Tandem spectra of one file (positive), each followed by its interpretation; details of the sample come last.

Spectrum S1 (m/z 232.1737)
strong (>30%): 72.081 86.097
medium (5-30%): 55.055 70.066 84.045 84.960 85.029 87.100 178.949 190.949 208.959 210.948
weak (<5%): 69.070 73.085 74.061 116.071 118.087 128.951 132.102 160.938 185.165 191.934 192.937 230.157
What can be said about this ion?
Fragments with one fitting formula: 86.097 C5H12N+, 72.081 C4H10N+, 70.066 C4H8N+, 55.055 C4H7+. Often a marker: 86.097 (leucine or isoleucine immonium); isomers are possible. Tentative formulas, best first: C12H26NOS+, score 0.26. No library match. Observed at 1.2 min.

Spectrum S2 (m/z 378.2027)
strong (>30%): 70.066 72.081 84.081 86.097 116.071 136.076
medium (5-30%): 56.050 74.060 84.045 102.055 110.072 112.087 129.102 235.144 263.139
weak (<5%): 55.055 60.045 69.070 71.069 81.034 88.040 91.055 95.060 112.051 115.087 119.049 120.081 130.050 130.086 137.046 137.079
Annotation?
[M+H]+ of C19H27N3O5; a weak lead is Tyr-Val-Pro, CC(C)C(NC(=O)C(N)Cc1ccc(O)cc1)C(=O)N1CCCC1C(=O)O or something close to it. Likely class: Carboxylic acids and derivatives. Estimated probability 0.57. Observed at 2.0 min.
Ranked candidates for C19H27N3O5 [M+H]+: Tyr-Val-Pro, CC(C)C(NC(=O)C(N)Cc1ccc(O)cc1)C(=O)N1CCCC1C(=O)O 57%; other 43%
Peak assignments: 263.139 C14H19N2O3+; 235.144 C13H19N2O2+; 136.076 C8H10NO+; 130.050 C5H8NO3+; 129.102 C6H13N2O+; 116.071 C5H10NO2+; 112.087 C5H10N3+; 110.072 C5H8N3+; 102.055 C4H8NO2+; 91.055 C7H7+; 88.040 C3H6NO2+; 86.097 C5H12N+; 84.081 C5H10N+; 84.045 C4H6NO+; 74.060 C3H8NO+; 72.081 C4H10N+; 70.066 C4H8N+; 60.045 C2H6NO+; 56.050 C3H6N+; 55.055 C4H7+

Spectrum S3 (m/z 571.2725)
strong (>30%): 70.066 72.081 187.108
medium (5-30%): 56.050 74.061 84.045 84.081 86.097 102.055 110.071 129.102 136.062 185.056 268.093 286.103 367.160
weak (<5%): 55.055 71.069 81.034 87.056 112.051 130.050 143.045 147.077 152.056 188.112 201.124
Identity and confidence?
Likely formula C24H38N6O10 ([M+H]+, ion C24H39N6O10+). Estimated probability 0.79. Observed at 2.0 min.
Peak assignments: 268.093 C11H14N3O5+; 187.108 C8H15N2O3+; 185.056 C7H9N2O4+; 136.062 C5H6N5+; 129.102 C6H13N2O+; 110.071 C5H8N3+; 102.055 C4H8NO2+; 86.097 C5H12N+; 84.081 C5H10N+; 84.045 C4H6NO+; 81.034 C5H5O+; 74.061 C3H8NO+; 72.081 C4H10N+; 70.066 C4H8N+; 56.050 C3H6N+

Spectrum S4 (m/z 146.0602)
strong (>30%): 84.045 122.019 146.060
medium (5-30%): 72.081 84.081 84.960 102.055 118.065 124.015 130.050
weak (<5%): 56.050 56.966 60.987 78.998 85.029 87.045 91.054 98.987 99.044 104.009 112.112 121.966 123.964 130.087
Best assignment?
Best ion formula, uncertain: C9H8NO+. Observed at 1.2 min.

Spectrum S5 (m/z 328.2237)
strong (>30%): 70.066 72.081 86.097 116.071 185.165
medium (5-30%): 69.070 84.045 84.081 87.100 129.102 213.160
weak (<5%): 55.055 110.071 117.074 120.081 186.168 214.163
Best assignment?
[M+H]+ of C16H29N3O4; a weak lead is Leu-Val-Pro, CC(C)CC(N)C(=O)NC(C(=O)N1CCCC1C(=O)O)C(C)C or something close to it. Likely class: Carboxylic acids and derivatives. Estimated probability 0.52. Observed at 2.1 min.
Ranked candidates for C16H29N3O4 [M+H]+: Ile-Val-Pro, CCC(C)C(N)C(=O)NC(C(=O)N1CCCC1C(=O)O)C(C)C 10%; Val-Ile-Pro, CCC(C)C(NC(=O)C(N)C(C)C)C(=O)N1CCCC1C(=O)O 8%; Leu-Val-Pro, CC(C)CC(N)C(=O)NC(C(=O)N1CCCC1C(=O)O)C(C)C 6%; Val-Leu-Pro, CC(C)CC(NC(=O)C(N)C(C)C)C(=O)N1CCCC1C(=O)O 4%; other 72%
Peak assignments: 213.160 C11H21N2O2+; 185.165 C10H21N2O+; 129.102 C6H13N2O+; 120.081 C8H10N+; 116.071 C5H10NO2+; 110.071 C5H8N3+; 86.097 C5H12N+; 84.081 C5H10N+; 84.045 C4H6NO+; 72.081 C4H10N+; 70.066 C4H8N+; 69.070 C5H9+; 55.055 C4H7+

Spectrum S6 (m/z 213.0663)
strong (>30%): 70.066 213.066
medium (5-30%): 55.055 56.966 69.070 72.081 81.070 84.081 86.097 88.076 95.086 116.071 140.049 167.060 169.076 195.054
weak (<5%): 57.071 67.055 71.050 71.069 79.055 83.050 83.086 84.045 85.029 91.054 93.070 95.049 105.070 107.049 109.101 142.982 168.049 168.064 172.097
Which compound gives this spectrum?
Tentative formulas, best first: C12H9N2O2+, score 0.63. The first would be C12H8N2O2 as [M+H]+. Under C12H9N2O2+: main product ions: 169.076 C11H9N2+, 167.060 C11H7N2+, 140.049 C10H6N+. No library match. Observed at 2.0 min.

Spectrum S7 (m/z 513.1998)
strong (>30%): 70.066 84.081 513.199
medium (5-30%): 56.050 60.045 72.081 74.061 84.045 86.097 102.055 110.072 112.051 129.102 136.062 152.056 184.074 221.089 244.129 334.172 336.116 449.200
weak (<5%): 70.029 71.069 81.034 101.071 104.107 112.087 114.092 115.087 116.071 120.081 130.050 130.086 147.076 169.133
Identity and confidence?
Likely formula C20H34N4O8S ([M+Na]+, ion C20H34N4NaO8S+). Likely class: Polypeptides. This ion alone may not settle the call. Estimated probability 0.86. Observed at 2.0 min.
Peak assignments: 513.199 precursor; 449.200 C19H30N4NaO7+ (CH4OS lost); 221.089 C6H13N4O5+; 184.074 C10H11NNaO+; 152.056 C4H10NO5+; 147.076 C5H11N2O3+; 130.086 C6H12NO2+; 129.102 C6H13N2O+; 115.087 C5H11N2O+; 112.051 C4H6N3O+; 110.072 C5H8N3+; 102.055 C4H8NO2+; 101.071 C4H9N2O+; 86.097 C5H12N+; 84.081 C5H10N+; 84.045 C4H6NO+; 74.061 C3H8NO+; 72.081 C4H10N+; 70.066 C4H8N+; 60.045 C2H6NO+; 56.050 C3H6N+

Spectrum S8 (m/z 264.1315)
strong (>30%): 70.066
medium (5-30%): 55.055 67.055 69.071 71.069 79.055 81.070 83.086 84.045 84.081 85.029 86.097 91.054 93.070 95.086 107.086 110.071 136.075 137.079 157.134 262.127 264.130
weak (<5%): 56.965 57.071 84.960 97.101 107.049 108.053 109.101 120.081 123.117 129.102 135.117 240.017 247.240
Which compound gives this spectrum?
Fragments with one fitting formula: 110.071 C5H8N3+, 107.086 C8H11+, 95.086 C7H11+, 93.070 C7H9+, 91.054 C7H7+, 86.097 C5H12N+, 85.029 C4H5O2+, 84.081 C5H10N+, 84.045 C4H6NO+, 83.086 C6H11+, 81.070 C6H9+, 79.055 C6H7+, 70.066 C4H8N+, 69.071 C5H9+, 67.055 C5H7+, 55.055 C4H7+. Often a marker: 86.097 (leucine or isoleucine immonium), 70.066 (proline immonium); isomers are possible. No confident formula. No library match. Observed at 1.5 min.

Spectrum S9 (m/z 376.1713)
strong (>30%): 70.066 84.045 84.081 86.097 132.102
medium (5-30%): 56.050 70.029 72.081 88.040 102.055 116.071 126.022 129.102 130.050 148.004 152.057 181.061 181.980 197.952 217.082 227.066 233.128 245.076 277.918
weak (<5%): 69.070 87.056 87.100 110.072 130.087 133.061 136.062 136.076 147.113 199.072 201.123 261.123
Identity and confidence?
Likely formula C15H25N3O8 ([M+H]+, ion C15H26N3O8+). Likely class: Polypeptides. Estimated probability 0.94. Observed at 0.8 min.
Ranked candidates for C15H25N3O8 [M+H]+: Asp-Glu-Ile, CCC(C)C(NC(=O)C(CCC(=O)O)NC(=O)C(N)CC(=O)O)C(=O)O 12%; Asp-Glu-Leu, CC(C)CC(NC(=O)C(CCC(=O)O)NC(=O)C(N)CC(=O)O)C(=O)O 10%; Glu-Asp-Leu, CC(C)CC(NC(=O)C(CC(=O)O)NC(=O)C(N)CCC(=O)O)C(=O)O 3%; other 75%
Peak assignments: 261.123 C14H17N2O3+; 245.076 C9H13N2O6+; 233.128 C13H17N2O2+; 227.066 C9H11N2O5+; 217.082 C8H13N2O5+; 201.123 C9H17N2O3+; 199.072 C8H11N2O4+; 181.061 C8H9N2O3+; 152.057 C4H10NO5+; 147.113 C6H15N2O2+; 133.061 C4H9N2O3+; 132.102 C6H14NO2+; 130.087 C6H12NO2+; 130.050 C5H8NO3+; 129.102 C6H13N2O+; 116.071 C5H10NO2+; 110.072 C5H8N3+; 102.055 C4H8NO2+; 88.040 C3H6NO2+; 87.056 C3H7N2O+; 86.097 C5H12N+; 84.081 C5H10N+; 84.045 C4H6NO+; 72.081 C4H10N+; 70.066 C4H8N+; 70.029 C3H4NO+; 56.050 C3H6N+

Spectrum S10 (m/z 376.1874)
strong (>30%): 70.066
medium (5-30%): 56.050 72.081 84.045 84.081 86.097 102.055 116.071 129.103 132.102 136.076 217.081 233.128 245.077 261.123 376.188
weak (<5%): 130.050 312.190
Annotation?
[M+H]+ of C19H25N3O5; a weak lead is Pro-Tyr-Pro, O=C(NC(Cc1ccc(O)cc1)C(=O)N1CCCC1C(=O)O)C1CCCN1 or something close to it. Estimated probability 0.64. Observed at 1.6 min.
Ranked candidates for C19H25N3O5 [M+H]+: Pro-Tyr-Pro, O=C(NC(Cc1ccc(O)cc1)C(=O)N1CCCC1C(=O)O)C1CCCN1 64%; other 36%
Peak assignments: 376.188 precursor; 233.128 C13H17N2O2+; 136.076 C8H10NO+; 132.102 C6H14NO2+; 129.103 C6H13N2O+; 116.071 C5H10NO2+; 102.055 C4H8NO2+; 86.097 C5H12N+; 84.081 C5H10N+; 84.045 C4H6NO+; 72.081 C4H10N+; 70.066 C4H8N+; 56.050 C3H6N+

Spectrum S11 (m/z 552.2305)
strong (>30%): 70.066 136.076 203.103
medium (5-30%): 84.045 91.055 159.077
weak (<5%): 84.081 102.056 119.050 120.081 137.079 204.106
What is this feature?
[M+H]+ of C24H33N5O10; a weak lead is CC(NC(=O)C(N)CC(=O)O)C(=O)NC(Cc1ccc(O)cc1)C(=O)N1CCCC1C(=O)NC(CO)C(=O)O or something close to it. Likely class: Polypeptides. Estimated probability 0.51. Observed at 0.9 min.
Ranked candidates for C24H33N5O10 [M+H]+: CC(NC(=O)C(N)CC(=O)O)C(=O)NC(Cc1ccc(O)cc1)C(=O)N1CCCC1C(=O)NC(CO)C(=O)O 24%; NCC(=O)NC(CCC(=O)O)C(=O)NC(Cc1ccc(O)cc1)C(=O)N1CCCC1C(=O)NC(CO)C(=O)O (in silico) 3%; other 73%
Peak assignments: 203.103 C8H15N2O4+; 159.077 C6H11N2O3+; 136.076 C8H10NO+; 120.081 C8H10N+; 119.050 C8H7O+; 91.055 C7H7+; 84.081 C5H10N+; 84.045 C4H6NO+; 70.066 C4H8N+

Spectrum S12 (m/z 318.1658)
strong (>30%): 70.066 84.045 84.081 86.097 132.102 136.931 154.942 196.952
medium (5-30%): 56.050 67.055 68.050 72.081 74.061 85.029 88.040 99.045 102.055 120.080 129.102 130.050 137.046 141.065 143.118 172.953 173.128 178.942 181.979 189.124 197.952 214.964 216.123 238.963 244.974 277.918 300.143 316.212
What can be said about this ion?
Best ion formula, uncertain: C13H24N3O6+. Estimated probability 0.89. Observed at 1.0 min.
Ranked candidates for C13H23N3O6 [M+H]+: Glu-Gly-Ile, CCC(C)C(NC(=O)CNC(=O)C(N)CCC(=O)O)C(=O)O 15%; Gly-Glu-Ile, CCC(C)C(NC(=O)C(CCC(=O)O)NC(=O)CN)C(=O)O 8%; Leu-Gly-Glu, CC(C)CC(N)C(=O)NCC(=O)NC(CCC(=O)O)C(=O)O 5%; other 72%
Peak assignments: 216.123 C10H18NO4+; 189.124 C8H17N2O3+; 173.128 C8H17N2O2+; 143.118 C7H15N2O+; 141.065 C6H9N2O2+; 137.046 C4H9O5+; 132.102 C6H14NO2+; 130.050 C5H8NO3+; 129.102 C6H13N2O+; 102.055 C4H8NO2+; 99.045 C5H7O2+; 88.040 C3H6NO2+; 86.097 C5H12N+; 85.029 C4H5O2+; 84.081 C5H10N+; 84.045 C4H6NO+; 74.061 C3H8NO+; 72.081 C4H10N+; 70.066 C4H8N+; 68.050 C4H6N+; 67.055 C5H7+; 56.050 C3H6N+

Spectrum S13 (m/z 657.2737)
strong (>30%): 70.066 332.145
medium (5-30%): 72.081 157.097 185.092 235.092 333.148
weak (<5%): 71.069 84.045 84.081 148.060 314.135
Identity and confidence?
Best ion formula, uncertain: C27H41N6O13+. Estimated probability 0.52. Observed at 2.1 min.
Peak assignments: 314.135 C13H20N3O6+; 185.092 C8H13N2O3+; 157.097 C7H13N2O2+; 84.045 C4H6NO+; 72.081 C4H10N+; 70.066 C4H8N+

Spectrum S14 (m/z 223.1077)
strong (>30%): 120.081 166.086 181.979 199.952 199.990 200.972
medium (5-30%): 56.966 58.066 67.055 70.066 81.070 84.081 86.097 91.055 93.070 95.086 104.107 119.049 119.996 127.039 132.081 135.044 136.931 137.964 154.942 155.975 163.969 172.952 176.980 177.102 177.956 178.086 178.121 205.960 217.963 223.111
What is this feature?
[M+H]+ of C11H14N2O3; a weak lead is Glycyl-phenylalanine, NCC(=O)NC(Cc1ccccc1)C(=O)O or something close to it. Likely class: Carboxylic acids and derivatives. Estimated probability 0.58. Observed at 0.8 min.
Ranked candidates for C11H14N2O3 [M+H]+: Glycyl-phenylalanine, NCC(=O)NC(Cc1ccccc1)C(=O)O 58%; other 42%
Peak assignments: 223.111 precursor; 178.086 C10H12NO2+ (CH3NO lost); 177.102 C10H13N2O+ (CH2O2 lost); 166.086 C9H12NO2+ (C2H3NO lost); 135.044 C8H7O2+ (C3H8N2O lost); 132.081 C9H10N+ (C2H5NO3 lost); 127.039 C6H7O3+ (C5H8N2 lost); 120.081 C8H10N+; 119.049 C8H7O+; 95.086 C7H11+; 93.070 C7H9+; 91.055 C7H7+; 86.097 C5H12N+; 84.081 C5H10N+; 81.070 C6H9+; 70.066 C4H8N+; 67.055 C5H7+; 58.066 C3H8N+

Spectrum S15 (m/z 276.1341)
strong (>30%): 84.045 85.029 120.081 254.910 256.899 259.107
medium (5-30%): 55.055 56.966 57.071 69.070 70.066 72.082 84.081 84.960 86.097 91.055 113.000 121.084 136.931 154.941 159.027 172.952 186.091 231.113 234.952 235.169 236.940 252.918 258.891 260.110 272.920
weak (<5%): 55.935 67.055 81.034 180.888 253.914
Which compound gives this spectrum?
Best ion formula, uncertain: C14H18N3O3+. Estimated probability 0.80. Observed at 1.5 min.
Peak assignments: 259.107 C14H15N2O3+ (NH3 lost); 231.113 C13H15N2O2+ (CH3NO lost); 120.081 C8H10N+; 91.055 C7H7+; 86.097 C5H12N+; 85.029 C4H5O2+; 84.081 C5H10N+; 84.045 C4H6NO+; 81.034 C5H5O+; 72.082 C4H10N+; 70.066 C4H8N+; 69.070 C5H9+; 67.055 C5H7+; 57.071 C4H9+; 55.055 C4H7+

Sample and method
Organism: Mus musculus
Acquired on: Q Exactive
Sample: extract: methanol-water (1:1); material: heart slices; latitude and longitude as deposited: 35.19 N, 97.44 W; method: C8 column, positive mode, Q Exactive
Title: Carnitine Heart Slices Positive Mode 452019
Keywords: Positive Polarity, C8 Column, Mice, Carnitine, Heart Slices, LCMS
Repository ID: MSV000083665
